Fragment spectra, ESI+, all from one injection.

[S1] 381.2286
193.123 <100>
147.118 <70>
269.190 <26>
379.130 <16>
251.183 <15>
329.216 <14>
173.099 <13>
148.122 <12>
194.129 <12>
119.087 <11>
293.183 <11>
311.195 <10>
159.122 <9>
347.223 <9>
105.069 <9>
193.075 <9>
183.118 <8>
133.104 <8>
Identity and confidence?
Fragments with one fitting formula: 147.118 C11H15+, 119.087 C9H11+. No confident formula. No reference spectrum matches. Retention time: 3.4 min.

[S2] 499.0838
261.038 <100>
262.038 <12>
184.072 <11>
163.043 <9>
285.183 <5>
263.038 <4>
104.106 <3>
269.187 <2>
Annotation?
C22H20NaO12+; most likely C11H10O6 as [2M+Na]+. No structure assigned. This ion alone may not settle the call. Estimated probability 0.76. Retention time: 3.5 min.
Assigned peaks: 261.038 C11H10NaO6+

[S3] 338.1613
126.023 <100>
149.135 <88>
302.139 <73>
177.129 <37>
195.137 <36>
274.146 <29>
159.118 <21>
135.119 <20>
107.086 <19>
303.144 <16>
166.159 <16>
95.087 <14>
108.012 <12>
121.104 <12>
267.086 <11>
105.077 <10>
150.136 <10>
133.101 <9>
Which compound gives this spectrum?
Ion formula probably C14H28NO6S+. Estimated probability 0.54. Retention time: 3.6 min.
Assigned peaks: 95.087 C7H11+ | 107.086 C8H11+ | 108.012 C2H6NO2S+ | 126.023 C2H8NO3S+ | 133.101 C10H13+ | 159.118 C12H15+ | 166.159 C11H20N+ | 177.129 C12H17O+ | 195.137 C12H19O2+ | 274.146 C13H24NO3S+

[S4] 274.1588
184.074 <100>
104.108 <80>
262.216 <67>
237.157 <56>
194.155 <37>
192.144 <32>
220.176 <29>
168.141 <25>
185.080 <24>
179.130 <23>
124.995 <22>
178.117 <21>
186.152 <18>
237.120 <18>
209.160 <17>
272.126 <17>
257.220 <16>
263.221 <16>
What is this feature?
Fragments with one fitting formula: 104.108 C5H14NO+. No confident formula. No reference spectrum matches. Retention time: 3.6 min.

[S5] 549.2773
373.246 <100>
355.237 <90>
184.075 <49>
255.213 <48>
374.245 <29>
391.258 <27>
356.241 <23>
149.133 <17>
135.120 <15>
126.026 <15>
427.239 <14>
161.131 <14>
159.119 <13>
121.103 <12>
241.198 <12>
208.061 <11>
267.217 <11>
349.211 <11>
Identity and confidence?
Mass differences fit C6H8O6 to 373.246. Fragments with one fitting formula: 149.133 C11H17+. No confident formula. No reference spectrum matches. Retention time: 3.7 min.

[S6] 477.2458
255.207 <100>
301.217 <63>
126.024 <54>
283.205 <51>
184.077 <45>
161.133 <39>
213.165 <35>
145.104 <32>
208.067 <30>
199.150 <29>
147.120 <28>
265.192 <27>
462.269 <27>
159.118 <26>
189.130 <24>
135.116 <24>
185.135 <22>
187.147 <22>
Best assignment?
Mass differences fit C6H8O6 to 301.217. Fragments with one fitting formula: 161.133 C12H17+. No confident formula. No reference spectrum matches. Retention time: 3.8 min.

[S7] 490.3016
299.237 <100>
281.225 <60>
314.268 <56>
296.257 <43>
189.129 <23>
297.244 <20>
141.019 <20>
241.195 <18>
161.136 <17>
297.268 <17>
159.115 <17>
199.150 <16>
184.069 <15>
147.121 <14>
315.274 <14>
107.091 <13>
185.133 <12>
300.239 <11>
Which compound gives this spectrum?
Mass differences fit C6H8O6 to 314.268. No confident formula. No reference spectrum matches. Retention time: 4.4 min.

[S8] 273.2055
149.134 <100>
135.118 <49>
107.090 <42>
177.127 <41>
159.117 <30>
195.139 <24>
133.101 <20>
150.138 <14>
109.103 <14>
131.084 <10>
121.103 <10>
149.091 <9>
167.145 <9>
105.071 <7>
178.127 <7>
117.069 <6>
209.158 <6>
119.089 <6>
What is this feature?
C15H29O4+; most likely C15H28O4 as [M+H]+. No structure assigned. Retention time: 6.3 min.

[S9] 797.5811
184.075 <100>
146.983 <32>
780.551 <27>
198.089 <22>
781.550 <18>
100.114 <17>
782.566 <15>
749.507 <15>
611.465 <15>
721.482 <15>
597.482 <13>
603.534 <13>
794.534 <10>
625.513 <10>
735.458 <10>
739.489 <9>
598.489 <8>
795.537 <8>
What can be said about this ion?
C44H82N2O8P+; most likely C44H78NO8P as [M+NH4]+. No structure assigned. Class: Glycerophospholipids. Estimated probability 0.84. Retention time: 8.2 min.
Assigned peaks: 198.089 C6H17NO4P+ | 780.551 C44H79NO8P+ | 781.550 C43H78N2O8P+

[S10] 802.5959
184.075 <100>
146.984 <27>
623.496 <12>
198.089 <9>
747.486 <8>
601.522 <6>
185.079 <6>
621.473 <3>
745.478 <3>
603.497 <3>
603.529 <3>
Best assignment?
C44H85NO9P+; most likely C44H84NO9P as [M+H]+. No structure assigned. Class: Glycerophospholipids. Estimated probability 0.85. Retention time: 8.7 min.
Assigned peaks: 146.984 C4H4O4P+ | 198.089 C6H17NO4P+ | 601.522 C39H69O4+

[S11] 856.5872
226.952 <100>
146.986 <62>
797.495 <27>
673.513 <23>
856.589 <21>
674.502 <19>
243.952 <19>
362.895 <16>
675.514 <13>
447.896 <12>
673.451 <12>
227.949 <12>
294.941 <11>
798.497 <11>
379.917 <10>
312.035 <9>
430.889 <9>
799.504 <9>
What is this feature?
Ion formula probably C48H84NNaO8P+. This ion alone may not settle the call. Retention time: 11.2 min.

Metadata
Source given for the study: animalia
Mass spectrometer: maXis
Preparation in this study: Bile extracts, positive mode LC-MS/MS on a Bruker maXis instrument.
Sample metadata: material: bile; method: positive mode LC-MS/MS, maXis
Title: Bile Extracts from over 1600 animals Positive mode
